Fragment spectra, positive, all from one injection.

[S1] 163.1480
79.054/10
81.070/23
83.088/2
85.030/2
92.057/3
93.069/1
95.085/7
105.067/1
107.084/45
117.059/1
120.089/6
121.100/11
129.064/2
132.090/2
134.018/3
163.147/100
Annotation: The ion is C12H19+. This scan alone may not settle the call. Retention time: 8.5 min.
Peak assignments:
  163.147 C12H19+ (precursor)
  121.100 C9H13+
  107.084 C8H11+
  95.085 C7H11+
  81.070 C6H9+
  79.054 C6H7+

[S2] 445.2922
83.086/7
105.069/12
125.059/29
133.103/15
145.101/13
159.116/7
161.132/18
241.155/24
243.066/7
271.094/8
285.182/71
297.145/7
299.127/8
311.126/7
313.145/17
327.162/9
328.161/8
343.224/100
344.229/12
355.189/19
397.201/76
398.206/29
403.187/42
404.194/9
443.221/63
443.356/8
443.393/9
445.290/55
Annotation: The ion is C25H42NaO5+. This scan alone may not settle the call. Retention time: 8.5 min.

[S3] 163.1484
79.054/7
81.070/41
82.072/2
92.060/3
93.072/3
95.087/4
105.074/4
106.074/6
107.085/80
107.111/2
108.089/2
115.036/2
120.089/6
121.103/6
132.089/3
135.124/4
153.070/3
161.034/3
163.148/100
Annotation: The ion is C12H19+. This scan alone may not settle the call. Retention time: 8.5 min.
Peak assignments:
  163.148 C12H19+ (precursor)
  107.085 C8H11+
  81.070 C6H9+
  79.054 C6H7+

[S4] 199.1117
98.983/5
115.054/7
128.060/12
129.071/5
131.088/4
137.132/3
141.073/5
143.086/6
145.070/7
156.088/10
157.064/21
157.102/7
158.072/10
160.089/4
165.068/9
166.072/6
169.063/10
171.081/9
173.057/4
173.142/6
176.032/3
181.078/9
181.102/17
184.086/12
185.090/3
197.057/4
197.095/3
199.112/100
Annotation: The ion is C14H15O+. Retention time: 8.6 min.

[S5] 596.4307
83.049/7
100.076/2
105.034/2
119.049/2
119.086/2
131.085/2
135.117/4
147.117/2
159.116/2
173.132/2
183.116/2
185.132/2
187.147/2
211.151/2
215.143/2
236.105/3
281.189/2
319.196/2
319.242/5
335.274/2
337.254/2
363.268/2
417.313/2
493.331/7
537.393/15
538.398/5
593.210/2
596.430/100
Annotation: By mass alone: 173.132 C13H17+, 159.116 C12H15+, 147.117 C11H15+, 135.117 C10H15+, 131.085 C10H11+, 119.086 C9H11+, 100.076 C5H10NO+, 83.049 C5H7O+. No confident formula. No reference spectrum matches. Retention time: 8.6 min.

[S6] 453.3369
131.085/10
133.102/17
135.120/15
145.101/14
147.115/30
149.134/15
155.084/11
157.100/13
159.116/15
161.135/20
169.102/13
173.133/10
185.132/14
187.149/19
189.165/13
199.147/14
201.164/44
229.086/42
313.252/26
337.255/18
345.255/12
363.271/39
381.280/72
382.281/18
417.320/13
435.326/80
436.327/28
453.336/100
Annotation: The ion is C30H45O3+. This scan alone may not settle the call. Retention time: 8.6 min.
Peak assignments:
  453.336 C30H45O3+ (precursor)
  435.326 C30H43O2+
  381.280 C26H37O2+
  313.252 C22H33O+
  229.086 C14H13O3+
  201.164 C15H21+
  185.132 C14H17+
  173.133 C13H17+
  169.102 C13H13+
  159.116 C12H15+
  157.100 C12H13+
  155.084 C12H11+
  145.101 C11H13+
  133.102 C10H13+
  131.085 C10H11+

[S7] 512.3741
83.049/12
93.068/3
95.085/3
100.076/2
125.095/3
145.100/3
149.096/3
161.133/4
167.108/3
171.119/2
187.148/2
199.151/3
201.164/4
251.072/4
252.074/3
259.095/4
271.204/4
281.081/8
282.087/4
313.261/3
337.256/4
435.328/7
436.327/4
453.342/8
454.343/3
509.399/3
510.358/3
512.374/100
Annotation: Best ion formula, uncertain: C32H50NO4+. Retention time: 8.7 min.

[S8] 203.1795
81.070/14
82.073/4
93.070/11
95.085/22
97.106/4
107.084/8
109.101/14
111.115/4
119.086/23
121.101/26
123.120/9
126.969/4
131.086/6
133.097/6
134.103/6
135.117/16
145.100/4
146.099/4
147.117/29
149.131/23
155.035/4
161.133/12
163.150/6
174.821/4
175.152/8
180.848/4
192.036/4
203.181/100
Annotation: Precursor loses C3H6 to 161.133, C4H8 to 147.117, C5H8 to 135.117. By mass alone: 147.117 C11H15+, 135.117 C10H15+, 131.086 C10H11+, 121.101 C9H13+, 109.101 C8H13+, 95.085 C7H11+, 81.070 C6H9+. No confident formula. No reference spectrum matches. Retention time: 8.7 min.

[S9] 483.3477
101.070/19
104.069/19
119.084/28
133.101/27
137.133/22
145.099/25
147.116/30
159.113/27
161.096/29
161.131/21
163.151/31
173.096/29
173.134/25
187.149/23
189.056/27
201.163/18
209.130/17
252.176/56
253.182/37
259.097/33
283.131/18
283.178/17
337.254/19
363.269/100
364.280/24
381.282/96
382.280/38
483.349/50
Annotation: By mass alone: 159.113 C7H15N2O2+, 147.116 C11H15+, 137.133 C10H17+, 133.101 C10H13+. No confident formula. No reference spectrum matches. Retention time: 8.7 min.

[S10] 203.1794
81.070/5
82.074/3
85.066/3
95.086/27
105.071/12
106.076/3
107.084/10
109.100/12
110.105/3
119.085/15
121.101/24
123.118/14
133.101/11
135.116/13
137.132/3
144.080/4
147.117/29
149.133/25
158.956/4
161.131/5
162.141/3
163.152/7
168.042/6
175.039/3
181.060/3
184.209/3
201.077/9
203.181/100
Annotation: Precursor loses C4H8 to 147.117, C5H8 to 135.116. Tentative formulas, best first: C15H23+ 0.82. If C15H23+: fragments: 149.133 C11H17+, 147.117 C11H15+, 137.132 C10H17+, 135.116 C10H15+, 133.101 C10H13+, 121.101 C9H13+, 119.085 C9H11+, 95.086 C7H11+, 81.070 C6H9+. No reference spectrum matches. Retention time: 8.8 min.

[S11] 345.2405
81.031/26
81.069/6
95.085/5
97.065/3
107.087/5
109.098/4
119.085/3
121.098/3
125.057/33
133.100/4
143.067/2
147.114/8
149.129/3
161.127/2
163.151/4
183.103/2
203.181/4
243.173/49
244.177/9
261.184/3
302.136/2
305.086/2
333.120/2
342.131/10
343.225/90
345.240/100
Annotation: Likely formula C20H34O3 ([M+Na]+, ion C20H34NaO3+). Retention time: 8.8 min.

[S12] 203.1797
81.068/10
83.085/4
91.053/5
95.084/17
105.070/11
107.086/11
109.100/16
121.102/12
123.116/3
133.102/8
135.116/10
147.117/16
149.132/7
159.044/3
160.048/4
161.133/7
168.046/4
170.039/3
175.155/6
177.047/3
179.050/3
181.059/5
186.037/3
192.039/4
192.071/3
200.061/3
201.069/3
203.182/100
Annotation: Precursor loses C3H6 to 161.133, C4H8 to 147.117, C5H8 to 135.116. By mass alone: 149.132 C11H17+, 147.117 C11H15+, 135.116 C10H15+, 123.116 C9H15+, 105.070 C8H9+, 83.085 C6H11+. No confident formula. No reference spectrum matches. Retention time: 8.8 min.

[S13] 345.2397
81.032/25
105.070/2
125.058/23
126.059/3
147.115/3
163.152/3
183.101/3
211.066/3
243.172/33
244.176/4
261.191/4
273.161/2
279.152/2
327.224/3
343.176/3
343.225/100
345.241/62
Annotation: Best ion formula, uncertain: C20H34NaO3+. This scan alone may not settle the call. Retention time: 8.8 min.

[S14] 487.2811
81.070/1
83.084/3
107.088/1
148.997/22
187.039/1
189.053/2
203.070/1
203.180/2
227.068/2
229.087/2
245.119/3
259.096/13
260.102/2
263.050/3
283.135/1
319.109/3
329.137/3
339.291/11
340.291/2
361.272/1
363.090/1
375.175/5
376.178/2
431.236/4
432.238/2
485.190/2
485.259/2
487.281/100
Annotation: Best ion formula, uncertain: C23H45NaO7P+. This scan alone may not settle the call. Retention time: 8.8 min.

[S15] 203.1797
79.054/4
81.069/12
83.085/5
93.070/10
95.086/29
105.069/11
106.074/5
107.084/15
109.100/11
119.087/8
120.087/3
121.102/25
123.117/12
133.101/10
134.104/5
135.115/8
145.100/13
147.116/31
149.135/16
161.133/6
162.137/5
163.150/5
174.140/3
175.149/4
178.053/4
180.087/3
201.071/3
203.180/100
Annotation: The ion is C15H23+. This scan alone may not settle the call. Retention time: 8.8 min.
Peak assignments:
  203.180 C15H23+ (precursor)
  161.133 C12H17+
  147.116 C11H15+
  145.100 C11H13+
  133.101 C10H13+
  123.117 C9H15+
  109.100 C8H13+
  95.086 C7H11+
  93.070 C7H9+
  83.085 C6H11+
  81.069 C6H9+
  79.054 C6H7+

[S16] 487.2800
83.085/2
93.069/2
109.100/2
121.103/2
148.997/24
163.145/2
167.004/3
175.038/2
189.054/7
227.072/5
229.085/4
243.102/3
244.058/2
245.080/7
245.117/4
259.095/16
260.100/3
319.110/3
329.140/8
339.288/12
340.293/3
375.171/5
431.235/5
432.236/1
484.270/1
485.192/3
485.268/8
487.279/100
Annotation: Likely formula C23H45O7P ([M+Na]+, ion C23H45NaO7P+). This scan alone may not settle the call. Retention time: 8.9 min.
Possible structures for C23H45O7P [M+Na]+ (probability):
  CCCCCCCCC=CCCCCCCCC(=O)OCC(O)COP(=O)(O)OCC (37%)
  CCCCCCCCC=CCCCCCCCC(=O)OCC(O)COP(=O)(OC)OC (20%)
  none of these (43%)
Peak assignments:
  487.279 C23H45NaO7P+ (precursor)
  339.288 C21H39O3+
  245.117 C15H17O3+
  189.054 C11H9O3+
  175.038 C10H7O3+
  148.997 C2H7NaO4P+
  93.069 C7H9+
  83.085 C6H11+

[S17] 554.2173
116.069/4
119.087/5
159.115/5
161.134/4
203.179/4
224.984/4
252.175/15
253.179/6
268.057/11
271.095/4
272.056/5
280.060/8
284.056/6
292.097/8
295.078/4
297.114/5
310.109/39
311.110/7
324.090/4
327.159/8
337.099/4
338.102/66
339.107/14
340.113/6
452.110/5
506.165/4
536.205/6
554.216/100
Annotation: Tentative formulas, best first: C25H36N3O9S+ 0.21. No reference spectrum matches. Retention time: 8.9 min.

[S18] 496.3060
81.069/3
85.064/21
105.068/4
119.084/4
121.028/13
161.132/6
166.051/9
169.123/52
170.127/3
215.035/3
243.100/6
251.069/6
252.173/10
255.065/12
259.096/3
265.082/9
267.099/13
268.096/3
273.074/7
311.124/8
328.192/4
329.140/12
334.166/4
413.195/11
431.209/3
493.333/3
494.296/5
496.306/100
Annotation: By mass alone: 169.123 C10H17O2+, 161.132 C12H17+. No confident formula. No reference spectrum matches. Retention time: 8.9 min.

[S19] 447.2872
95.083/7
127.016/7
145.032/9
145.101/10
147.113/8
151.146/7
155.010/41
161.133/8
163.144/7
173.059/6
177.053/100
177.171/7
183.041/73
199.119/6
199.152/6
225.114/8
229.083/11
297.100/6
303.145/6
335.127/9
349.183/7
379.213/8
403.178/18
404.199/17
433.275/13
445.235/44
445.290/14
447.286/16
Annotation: Best ion formula, uncertain: C25H39N2O5+. This scan alone may not settle the call. Retention time: 8.9 min.

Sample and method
Source: Citrus sinensis
Instrument: maXis 4G
Preparation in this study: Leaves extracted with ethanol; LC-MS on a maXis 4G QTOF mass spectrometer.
Method: maXis 4G LC-MS
Material: leaf
Extract: ethanol
Study: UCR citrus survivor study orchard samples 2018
